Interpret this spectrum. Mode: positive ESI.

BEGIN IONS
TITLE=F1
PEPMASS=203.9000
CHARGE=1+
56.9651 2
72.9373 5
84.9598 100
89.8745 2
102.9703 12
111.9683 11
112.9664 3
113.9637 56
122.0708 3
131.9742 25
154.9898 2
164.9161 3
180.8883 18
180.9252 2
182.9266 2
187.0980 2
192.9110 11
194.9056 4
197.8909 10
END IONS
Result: Reads as inorganic or metal-containing ion. Estimated probability 0.65. Eluted at 51 s.

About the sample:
Acquired on: Q Exactive
Sample: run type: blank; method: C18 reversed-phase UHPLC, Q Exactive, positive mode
Data set: SEED - Rat Cecum
